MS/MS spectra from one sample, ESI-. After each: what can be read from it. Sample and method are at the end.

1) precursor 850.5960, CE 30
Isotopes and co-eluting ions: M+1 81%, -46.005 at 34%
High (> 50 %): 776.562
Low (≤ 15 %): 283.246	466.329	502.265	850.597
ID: Best ion formula, uncertain: C48H85NO9P-. Class: Glycerophospholipids. Retention 130 s.

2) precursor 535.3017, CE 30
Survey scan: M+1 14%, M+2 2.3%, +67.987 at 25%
High (> 50 %): 307.264 [C20H35O2-]	535.301 [precursor]
Low (≤ 15 %): 126.057	152.994	156.069	263.031	307.293	308.074	345.030
ID: Tentatively the lipid LPG 20:2 (C26H49O9P, [M-H]-). Retention 127 s.

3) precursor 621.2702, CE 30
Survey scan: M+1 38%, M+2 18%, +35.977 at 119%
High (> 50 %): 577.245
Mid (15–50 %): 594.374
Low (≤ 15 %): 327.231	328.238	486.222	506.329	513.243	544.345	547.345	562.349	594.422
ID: Formula candidates: C35H41O10- (59% of fragment height). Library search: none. Retention 127 s.

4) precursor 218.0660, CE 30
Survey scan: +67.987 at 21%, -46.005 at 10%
High (> 50 %): 61.989
Mid (15–50 %): 79.957	81.955	95.951	96.961
Low (≤ 15 %): 42.000 [CNO-]	45.000 [CHO2-]	45.034 [C2H5O-]	59.015 [C2H3O2-]	82.029 [C4H4NO-]	82.035	84.010 [C3H2NO2-]	97.029 [C5H5O2-]	100.006 [C3H2NO3-]
ID: The ion is C8H12NO6-. Class: Carboxylic acids and derivatives. A better scan would help confirm this. Retention 127 s.

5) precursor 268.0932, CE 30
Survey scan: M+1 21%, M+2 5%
High (> 50 %): 139.051 [C6H7N2O2-]
Mid (15–50 %): 66.000	79.957	112.038 [C5H6NO2-]	181.099 [C9H13N2O2- loss of C2HNO3]
Low (≤ 15 %): 42.002	59.014 [C2H3O2-]	61.992	65.995	94.980	108.062	122.026 [C6H4NO2-]	171.103	194.051
ID: C11H14N3O5-; most likely C11H15N3O5 as [M-H]-. No structure assigned. Class: Carboxylic acids and derivatives. Retention 129 s.

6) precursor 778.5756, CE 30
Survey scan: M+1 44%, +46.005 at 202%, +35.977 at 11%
High (> 50 %): 778.577 [precursor]
Low (≤ 15 %): 301.217 [C20H29O2-]	303.229 [C20H31O2-]	331.262 [C22H35O2-]	464.300	464.323	578.279	605.316	704.556	720.492 [C41H71NO7P- loss of C4H10]	776.074
ID: C45H81NO7P-; most likely C45H82NO7P as [M-H]-. No structure assigned. Class: Glycerophospholipids. Retention 129 s.

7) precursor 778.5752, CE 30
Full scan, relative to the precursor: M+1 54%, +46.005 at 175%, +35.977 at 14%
High (> 50 %): 778.577 [precursor]
Low (≤ 15 %): 303.227	331.265 [C22H35O2-]	331.291	464.306	492.349 [C25H51NO6P-]	494.365 [C25H53NO6P-]	704.564	763.541
ID: C45H81NO7P-; most likely C45H82NO7P as [M-H]-. No structure assigned. Class: Glycerophospholipids. Retention 131 s.

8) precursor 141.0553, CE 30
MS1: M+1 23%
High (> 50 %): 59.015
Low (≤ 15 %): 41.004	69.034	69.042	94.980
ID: Low-mass fragments fit 59.015 C2H3O2-. Formula: undetermined. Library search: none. Retention 130 s.

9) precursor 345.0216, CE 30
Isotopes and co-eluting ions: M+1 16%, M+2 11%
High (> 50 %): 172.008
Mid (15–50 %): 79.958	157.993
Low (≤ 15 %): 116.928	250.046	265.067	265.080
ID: The ion at 172.008 would be the monomer if this is a proton-bound dimer. Formula candidates: C12H13N2O6S2- (95% of fragment height). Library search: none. Retention 124 s.

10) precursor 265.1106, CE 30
High (> 50 %): 96.959 [HO4S-]
Low (≤ 15 %): 59.016	61.988	65.999	79.959	126.055
ID: C11H21O5S-; most likely C11H22O5S as [M-H]-. No structure assigned. Class: Organic sulfuric acids and derivatives. A better scan would help confirm this. The spectrum may be mixed. Retention 130 s.
Chance of each structure for C11H22O5S [M-H]-: 3-oxoundecyl hydrogen sulfate, CCCCCCCCC(=O)CCOS(=O)(=O)O: 0.12; something else: 0.88

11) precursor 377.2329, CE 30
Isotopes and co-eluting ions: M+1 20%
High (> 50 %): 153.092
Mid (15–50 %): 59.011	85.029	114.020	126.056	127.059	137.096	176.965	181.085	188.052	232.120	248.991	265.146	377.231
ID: Best ion formula, uncertain: C22H33O5-. Retention 126 s.

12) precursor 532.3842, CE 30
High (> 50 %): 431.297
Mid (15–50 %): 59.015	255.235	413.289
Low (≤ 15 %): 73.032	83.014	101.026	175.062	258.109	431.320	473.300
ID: Low-mass fragments fit 59.015 C2H3O2-. Formula candidates: C28H54NO8- (97% of fragment height). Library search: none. Retention 132 s.

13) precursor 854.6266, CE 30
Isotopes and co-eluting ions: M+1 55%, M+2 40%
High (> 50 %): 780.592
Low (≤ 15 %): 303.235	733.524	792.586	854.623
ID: Best ion formula, uncertain: C48H89NO9P-. Class: Glycerophospholipids. Retention 131 s.

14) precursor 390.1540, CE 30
High (> 50 %): 65.999 [C3NO-]	112.041 [C5H6NO2-]
Mid (15–50 %): 59.014 [C2H3O2-]	93.032	94.979	137.060 [C8H9O2-]	139.038 [C7H7O3-]	154.050 [C7H8NO3-]	155.066	188.051	211.048	217.006	228.070	255.233
ID: Best ion formula, uncertain: C20H24NO7-. Retention 126 s.

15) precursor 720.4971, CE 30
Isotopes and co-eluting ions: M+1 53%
High (> 50 %): 720.500 [precursor]
Mid (15–50 %): 301.216 [C20H29O2-]
Low (≤ 15 %): 257.226 [C19H29-]	418.262	436.275	436.285 [C21H43NO6P-]	635.365
ID: Tentatively the lipid PE O-36:6 (C41H72NO7P, [M-H]-). Retention 125 s.

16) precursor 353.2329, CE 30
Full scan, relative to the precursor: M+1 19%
High (> 50 %): 155.073 [C8H11O3-]	167.106 [C10H15O2-]
Mid (15–50 %): 59.015 [C2H3O2-]	85.028 [C4H5O2-]	97.031 [C5H5O2-]	111.078	113.099	179.141	195.097
Low (≤ 15 %): 66.000	71.013 [C3H3O2-]	96.961	127.080	179.151
ID: C20H33O5-; most likely C20H34O5 as [M-H]-. No structure assigned. Retention 132 s.

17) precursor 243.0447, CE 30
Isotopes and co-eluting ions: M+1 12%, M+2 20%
High (> 50 %): 69.976 [C2NS-]	97.972 [C3NOS-]	143.004
Mid (15–50 %): 96.960 [HO4S-]	113.970	144.013 [C5H6NO2S- loss of C4H5NO2]
Low (≤ 15 %): 61.989
ID: Best ion formula, uncertain: C9H11N2O4S-. Retention 130 s.

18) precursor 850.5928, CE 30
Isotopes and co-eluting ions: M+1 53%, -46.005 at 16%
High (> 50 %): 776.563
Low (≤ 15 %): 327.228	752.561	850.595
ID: The ion is C48H85NO9P-. Class: Glycerophospholipids. A better scan would help confirm this. Retention 132 s.

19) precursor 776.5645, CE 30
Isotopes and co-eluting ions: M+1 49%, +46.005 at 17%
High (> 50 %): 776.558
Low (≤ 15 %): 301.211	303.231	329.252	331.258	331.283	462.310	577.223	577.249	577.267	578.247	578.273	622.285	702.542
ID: Best ion formula, uncertain: C45H79NO7P-. A better scan would help confirm this. Retention 131 s.

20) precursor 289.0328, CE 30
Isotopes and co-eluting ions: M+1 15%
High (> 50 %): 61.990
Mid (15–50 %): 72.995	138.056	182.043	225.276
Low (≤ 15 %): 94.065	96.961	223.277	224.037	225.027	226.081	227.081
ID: Formula candidates: C8H10N4O6P- (63% of fragment height). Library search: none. Retention 128 s.

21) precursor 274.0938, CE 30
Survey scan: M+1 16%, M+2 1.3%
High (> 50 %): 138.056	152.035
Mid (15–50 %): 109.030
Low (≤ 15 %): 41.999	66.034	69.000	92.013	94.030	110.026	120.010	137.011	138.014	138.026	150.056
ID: Formula candidates: C11H16NO7- (86% of fragment height); C8H20NO7S- (96% of fragment height). The first would be C11H17NO7 as [M-H]-. If C11H16NO7-: peaks explained: 152.035 C7H6NO3-, 150.056 C8H8NO2-, 138.056 C7H8NO2-, 137.011 C3H5O6-, 110.026 C5H4NO2-, 109.030 C6H5O2-, 94.030 C5H4NO-, 69.000 C3HO2-, 66.034 C4H4N-, 41.999 CNO-. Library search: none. Retention 129 s.

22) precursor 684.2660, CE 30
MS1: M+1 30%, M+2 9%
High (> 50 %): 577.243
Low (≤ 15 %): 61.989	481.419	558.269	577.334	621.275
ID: Formula candidates: C35H42NO13- (88% of fragment height). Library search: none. Retention 129 s.

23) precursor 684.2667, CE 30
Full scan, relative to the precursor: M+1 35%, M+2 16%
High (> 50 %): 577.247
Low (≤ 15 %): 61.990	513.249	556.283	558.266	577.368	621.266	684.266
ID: Formula: undetermined. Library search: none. Retention 130 s.

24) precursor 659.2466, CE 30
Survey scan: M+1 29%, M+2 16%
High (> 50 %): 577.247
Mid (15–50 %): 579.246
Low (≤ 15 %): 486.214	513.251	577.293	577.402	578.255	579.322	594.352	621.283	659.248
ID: Formula candidates: C25H43N2O18- (76% of fragment height); C30H43O16- (76% of fragment height). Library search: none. Retention 129 s.

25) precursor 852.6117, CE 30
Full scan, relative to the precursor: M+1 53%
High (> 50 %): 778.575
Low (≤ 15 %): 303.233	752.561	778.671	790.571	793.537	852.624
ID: Probably PC O-38:5, C46H84NO7P, as [M+CH3COO]-. Retention 131 s.

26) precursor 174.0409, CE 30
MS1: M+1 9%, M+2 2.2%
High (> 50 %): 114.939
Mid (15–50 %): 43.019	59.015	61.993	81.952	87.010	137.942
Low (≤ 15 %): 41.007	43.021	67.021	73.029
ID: Best ion formula, uncertain: C6H8NO5-. A better scan would help confirm this. Some main peaks are unassigned, so the spectrum may be mixed. Retention 130 s.

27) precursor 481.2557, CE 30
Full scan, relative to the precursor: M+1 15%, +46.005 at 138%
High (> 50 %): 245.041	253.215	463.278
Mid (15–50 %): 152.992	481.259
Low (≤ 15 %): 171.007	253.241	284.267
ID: The ion is C22H42O9P-. Retention 133 s.

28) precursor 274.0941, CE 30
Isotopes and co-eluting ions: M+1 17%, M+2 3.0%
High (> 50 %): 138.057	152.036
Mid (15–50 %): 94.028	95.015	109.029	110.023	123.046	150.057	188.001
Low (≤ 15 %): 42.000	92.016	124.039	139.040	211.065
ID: Formula candidates: C11H16NO7- (91% of fragment height); C8H20NO7S- (100% of fragment height). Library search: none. Retention 126 s.

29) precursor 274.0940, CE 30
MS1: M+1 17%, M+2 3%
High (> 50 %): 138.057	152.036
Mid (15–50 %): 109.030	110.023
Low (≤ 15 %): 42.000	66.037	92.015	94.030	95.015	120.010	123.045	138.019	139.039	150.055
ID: Precursor loses C6H12O6 to 94.030. Low-mass fragments fit 66.037 C4H4N-. Formula candidates: C11H16NO7- (91% of fragment height); C8H20NO7S- (94% of fragment height). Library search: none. Retention 130 s.

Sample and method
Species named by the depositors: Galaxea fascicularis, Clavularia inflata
Instrument: ABI Sciex 6600 TripleTOF
Study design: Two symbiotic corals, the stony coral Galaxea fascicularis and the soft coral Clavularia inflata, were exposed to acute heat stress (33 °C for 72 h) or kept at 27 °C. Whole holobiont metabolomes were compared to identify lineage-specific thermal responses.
Method: HILIC, negative mode
Treatment: control (27 °C)
Time: 72 h
Material: whole coral holobiont
Project: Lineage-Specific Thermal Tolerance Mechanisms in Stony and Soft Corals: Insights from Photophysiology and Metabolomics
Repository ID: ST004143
